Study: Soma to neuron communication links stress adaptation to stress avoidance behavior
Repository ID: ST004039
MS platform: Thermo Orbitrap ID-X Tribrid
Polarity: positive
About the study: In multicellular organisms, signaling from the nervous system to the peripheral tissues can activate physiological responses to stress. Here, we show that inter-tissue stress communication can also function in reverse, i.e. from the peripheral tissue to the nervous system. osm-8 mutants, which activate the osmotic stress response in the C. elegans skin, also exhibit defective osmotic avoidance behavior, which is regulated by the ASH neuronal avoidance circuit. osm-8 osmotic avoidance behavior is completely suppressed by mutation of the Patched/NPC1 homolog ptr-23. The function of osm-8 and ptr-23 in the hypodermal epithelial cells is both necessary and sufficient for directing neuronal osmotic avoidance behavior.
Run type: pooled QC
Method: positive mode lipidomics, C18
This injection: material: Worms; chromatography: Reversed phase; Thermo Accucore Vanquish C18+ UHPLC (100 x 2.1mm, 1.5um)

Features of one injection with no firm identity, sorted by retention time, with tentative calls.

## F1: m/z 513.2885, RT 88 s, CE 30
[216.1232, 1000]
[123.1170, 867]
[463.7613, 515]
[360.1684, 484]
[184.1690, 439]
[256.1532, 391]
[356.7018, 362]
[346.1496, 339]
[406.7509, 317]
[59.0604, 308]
Tentative composition C26H42NO9+. The selected precursor is its M+1 isotope peak. The spectrum may be mixed.

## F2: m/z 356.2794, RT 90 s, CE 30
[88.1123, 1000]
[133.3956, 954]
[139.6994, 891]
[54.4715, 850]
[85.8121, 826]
Tentative composition C20H38NO4+. A better scan would help confirm this. Some main peaks are unassigned, so the spectrum may be mixed. The spectrum may be mixed.

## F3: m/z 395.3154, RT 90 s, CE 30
[225.1118, 1000] [C12H17O4+]
[55.0177, 976] [C3H3O+]
[81.0697, 543] [C6H9+]
[83.0853, 127] [C6H11+]
[99.0799, 126] [C6H11O+]
[155.1063, 94] [C9H15O2+]
[79.0542, 81] [C6H7+]
[153.0909, 71] [C9H13O2+]
[55.0542, 66] [C4H7+]
[226.1163, 57]
Tentative composition C24H43O4+. The spectrum may be mixed.

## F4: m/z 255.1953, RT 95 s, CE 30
[111.0440, 1000] [C6H7O2+]
[237.1874, 724]
[123.0804, 572] [C8H11O+]
[167.1073, 564] [C10H15O2+]
[123.1171, 524] [C9H15+]
[109.1009, 500] [C8H13+]
[135.1167, 476] [C10H15+]
[121.1010, 435] [C9H13+]
[70.0362, 419]
Likely formula C15H26O3 ([M+H]+, ion C15H27O3+). The spectrum may be mixed.

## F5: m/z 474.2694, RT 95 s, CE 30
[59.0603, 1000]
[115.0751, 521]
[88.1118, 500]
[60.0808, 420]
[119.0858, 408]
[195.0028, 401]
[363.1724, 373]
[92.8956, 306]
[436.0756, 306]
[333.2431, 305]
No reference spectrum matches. No confident formula. Small ions: 115.0751 C6H11O2+, 88.1118 C5H14N+, 60.0808 C3H10N+, 59.0603 C2H7N2+. The spectrum may be mixed.

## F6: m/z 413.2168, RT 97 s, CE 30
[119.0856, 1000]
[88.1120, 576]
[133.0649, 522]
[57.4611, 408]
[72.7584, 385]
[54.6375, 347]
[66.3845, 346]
Tentative composition C21H33O8+. This ion alone may not settle the call. Some main peaks are unassigned, so the spectrum may be mixed. The spectrum may be mixed.

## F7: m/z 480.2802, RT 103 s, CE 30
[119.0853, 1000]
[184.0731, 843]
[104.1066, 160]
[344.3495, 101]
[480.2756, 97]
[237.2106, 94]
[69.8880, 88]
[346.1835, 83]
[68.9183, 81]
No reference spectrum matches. No confident formula. Small ions: 119.0853 C9H11+, 104.1066 C5H14NO+. Commonly read as 104.1066 (choline), though other structures fit. The spectrum may be mixed.

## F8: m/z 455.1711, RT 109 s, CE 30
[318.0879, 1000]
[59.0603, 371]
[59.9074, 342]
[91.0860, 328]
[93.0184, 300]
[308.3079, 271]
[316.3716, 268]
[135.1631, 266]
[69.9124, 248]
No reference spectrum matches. No confident formula. Small ions: 91.0860 C3H11N2O+, 59.0603 C2H7N2+. The spectrum may be mixed.
